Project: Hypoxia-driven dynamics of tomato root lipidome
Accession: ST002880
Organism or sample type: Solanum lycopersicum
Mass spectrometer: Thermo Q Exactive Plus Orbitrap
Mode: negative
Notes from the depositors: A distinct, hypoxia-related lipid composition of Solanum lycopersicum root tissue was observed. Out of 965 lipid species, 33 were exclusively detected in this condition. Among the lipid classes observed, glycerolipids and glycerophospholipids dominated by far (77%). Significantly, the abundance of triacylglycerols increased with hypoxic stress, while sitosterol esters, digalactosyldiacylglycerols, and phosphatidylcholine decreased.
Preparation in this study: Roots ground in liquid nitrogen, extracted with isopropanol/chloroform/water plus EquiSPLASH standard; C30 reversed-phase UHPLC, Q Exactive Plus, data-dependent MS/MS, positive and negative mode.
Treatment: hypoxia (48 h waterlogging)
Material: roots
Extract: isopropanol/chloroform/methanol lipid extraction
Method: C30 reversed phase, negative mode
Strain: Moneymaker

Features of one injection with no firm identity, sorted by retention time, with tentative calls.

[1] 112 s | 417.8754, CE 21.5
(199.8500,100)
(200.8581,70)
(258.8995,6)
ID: Likely inorganic or metal-containing ion. Estimated probability 0.80.

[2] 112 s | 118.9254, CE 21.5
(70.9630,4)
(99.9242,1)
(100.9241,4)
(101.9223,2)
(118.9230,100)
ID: Likely inorganic or metal-containing ion. Estimated probability 0.65.

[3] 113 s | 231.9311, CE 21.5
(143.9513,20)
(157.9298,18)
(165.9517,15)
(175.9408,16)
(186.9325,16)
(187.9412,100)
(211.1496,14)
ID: Likely inorganic or metal-containing ion. Estimated probability 0.65.

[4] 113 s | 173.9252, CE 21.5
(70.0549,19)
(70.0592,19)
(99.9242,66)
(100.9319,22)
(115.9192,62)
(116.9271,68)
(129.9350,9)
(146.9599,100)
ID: Likely inorganic or metal-containing ion. Estimated probability 0.80.

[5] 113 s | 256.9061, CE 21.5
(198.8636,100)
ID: Likely inorganic or metal-containing ion. This scan alone may not settle the call. Estimated probability 0.78.

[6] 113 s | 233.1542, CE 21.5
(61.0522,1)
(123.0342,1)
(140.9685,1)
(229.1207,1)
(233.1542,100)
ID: Tentative composition C15H21O2-. Possibly formed in the source.

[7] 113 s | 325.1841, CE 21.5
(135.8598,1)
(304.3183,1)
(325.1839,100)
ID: Ion formula C18H29O3S-; adduct and structure open. This scan alone may not settle the call.

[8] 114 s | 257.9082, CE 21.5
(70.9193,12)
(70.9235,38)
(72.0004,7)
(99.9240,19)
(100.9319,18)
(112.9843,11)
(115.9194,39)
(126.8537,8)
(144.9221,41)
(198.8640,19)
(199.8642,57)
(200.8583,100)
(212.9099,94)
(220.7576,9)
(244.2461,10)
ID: Likely inorganic or metal-containing ion. Estimated probability 0.80.

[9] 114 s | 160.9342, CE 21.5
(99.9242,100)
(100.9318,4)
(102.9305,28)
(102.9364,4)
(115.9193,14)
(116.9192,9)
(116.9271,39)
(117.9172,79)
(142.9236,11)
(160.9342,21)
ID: Likely inorganic or metal-containing ion. Estimated probability 0.80. The spectrum may be mixed.

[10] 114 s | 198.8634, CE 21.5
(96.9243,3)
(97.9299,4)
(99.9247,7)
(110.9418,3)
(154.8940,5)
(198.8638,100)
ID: Likely inorganic or metal-containing ion. Estimated probability 0.80.

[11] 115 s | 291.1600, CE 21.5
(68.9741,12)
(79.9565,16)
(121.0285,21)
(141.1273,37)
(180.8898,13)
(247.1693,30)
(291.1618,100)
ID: Tentative composition C17H23O4-. The spectrum may be mixed.

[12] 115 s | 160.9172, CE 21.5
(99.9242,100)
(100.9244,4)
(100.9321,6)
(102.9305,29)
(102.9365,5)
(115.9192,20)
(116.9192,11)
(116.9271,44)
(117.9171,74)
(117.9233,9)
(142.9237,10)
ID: Likely inorganic or metal-containing ion. Estimated probability 0.80. The spectrum may be mixed.

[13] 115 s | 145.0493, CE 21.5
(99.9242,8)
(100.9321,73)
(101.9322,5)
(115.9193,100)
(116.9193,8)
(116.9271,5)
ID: Likely inorganic or metal-containing ion. Estimated probability 0.80. The spectrum may be mixed.

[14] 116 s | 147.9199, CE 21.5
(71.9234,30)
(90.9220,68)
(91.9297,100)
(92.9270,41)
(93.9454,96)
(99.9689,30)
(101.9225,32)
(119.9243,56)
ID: Likely inorganic or metal-containing ion. Estimated probability 0.80.

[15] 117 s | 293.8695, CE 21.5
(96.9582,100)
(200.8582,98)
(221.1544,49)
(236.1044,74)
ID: Likely inorganic or metal-containing ion. This scan alone may not settle the call. Estimated probability 0.78. The spectrum may be mixed.

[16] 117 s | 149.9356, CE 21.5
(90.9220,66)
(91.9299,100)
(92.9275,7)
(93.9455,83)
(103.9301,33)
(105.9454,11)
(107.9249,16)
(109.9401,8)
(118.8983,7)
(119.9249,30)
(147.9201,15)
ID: Likely inorganic or metal-containing ion. Estimated probability 0.80.
